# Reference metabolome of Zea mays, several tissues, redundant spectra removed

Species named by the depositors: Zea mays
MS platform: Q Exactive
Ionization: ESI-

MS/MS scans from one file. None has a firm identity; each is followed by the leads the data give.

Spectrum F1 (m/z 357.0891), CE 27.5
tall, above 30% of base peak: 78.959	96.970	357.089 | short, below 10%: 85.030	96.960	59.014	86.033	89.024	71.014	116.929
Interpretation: [M-H]- of C11H23N2O7PS; best candidate, uncertain: Phosphopantetheine, CC(C)(COP(=O)(O)O)C(O)C(=O)NCCC(=O)NCCS. (p = 0.51).
Possible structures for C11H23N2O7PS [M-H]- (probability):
- Phosphopantetheine, CC(C)(COP(=O)(O)O)C(O)C(=O)NCCC(=O)NCCS, p=0.51
- not listed, p=0.49
Assigned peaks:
- 357.089: C11H22N2O7PS- (precursor)
- 96.970: H2O4P-
- 96.960: HO4S-
- 85.030: C4H5O2-
- 78.959: O3P-
- 59.014: C2H3O2-

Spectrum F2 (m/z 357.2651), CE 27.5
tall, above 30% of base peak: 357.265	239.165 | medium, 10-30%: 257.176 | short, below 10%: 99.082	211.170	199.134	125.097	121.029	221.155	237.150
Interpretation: Ion C20H37O5-, likely [M-H]- of C20H38O5; structure open. Class: Fatty Acyls. (p = 0.97).
Assigned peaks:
- 357.265: C20H37O5- (precursor)
- 257.176: C14H25O4-
- 239.165: C14H23O3-
- 211.170: C13H23O2-
- 199.134: C11H19O3-
- 125.097: C8H13O-
- 121.029: C7H5O2-
- 99.082: C6H11O-

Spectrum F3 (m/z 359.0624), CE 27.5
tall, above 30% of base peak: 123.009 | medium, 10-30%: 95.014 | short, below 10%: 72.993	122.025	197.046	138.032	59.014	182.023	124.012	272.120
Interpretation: Low-mass fragments fit 95.014 C5H3O2-, 72.993 C2HO3-.

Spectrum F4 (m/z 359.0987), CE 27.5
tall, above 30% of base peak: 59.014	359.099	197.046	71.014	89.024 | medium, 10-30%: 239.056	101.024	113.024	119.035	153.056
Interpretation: Tentatively COc1cc(C(=O)OCC2OC(O)C(O)C(O)C2O)cc(OC)c1O or a related isomer (C15H20O10, [M-H]-). Class: Tannins. (p = 0.64).
Possible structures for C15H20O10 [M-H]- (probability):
- COc1cc(C(=O)OCC2OC(O)C(O)C(O)C2O)cc(OC)c1O, p=0.64
- not listed, p=0.36
Assigned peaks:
- 359.099: C15H19O10- (precursor)
- 239.056: C11H11O6-
- 197.046: C9H9O5-
- 153.056: C8H9O3-
- 119.035: C4H7O4-
- 113.024: C5H5O3-
- 101.024: C4H5O3-
- 89.024: C3H5O3-
- 71.014: C3H3O2-
- 59.014: C2H3O2-

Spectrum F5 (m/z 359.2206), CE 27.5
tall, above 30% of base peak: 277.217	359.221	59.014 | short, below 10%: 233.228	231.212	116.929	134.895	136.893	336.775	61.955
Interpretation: Low-mass fragments fit 59.014 C2H3O2-. Candidate ion formulas, none certain: C20H30F3O2-, score 0.17.

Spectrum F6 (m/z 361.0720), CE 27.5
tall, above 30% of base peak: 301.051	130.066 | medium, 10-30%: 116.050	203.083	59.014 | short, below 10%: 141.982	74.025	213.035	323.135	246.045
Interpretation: Mass differences fit C2H4O2 to 301.051. Low-mass fragments fit 130.066 C9H8N-, 116.050 C8H6N-, 74.025 C2H4NO2-, 59.014 C2H3O2-.

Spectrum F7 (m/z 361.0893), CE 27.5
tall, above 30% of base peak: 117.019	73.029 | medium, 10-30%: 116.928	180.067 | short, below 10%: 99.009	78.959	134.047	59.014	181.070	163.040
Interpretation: Low-mass fragments fit 117.019 C4H5O4-, 99.009 C4H3O3-, 73.029 C3H5O2-. Candidate ion formulas, none certain: C13H17N2O10-, score 0.42.

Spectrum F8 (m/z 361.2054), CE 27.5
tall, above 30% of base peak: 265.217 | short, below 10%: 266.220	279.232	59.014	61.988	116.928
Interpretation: Candidate ion formulas, none certain: C18H33O5S-, score 0.25.
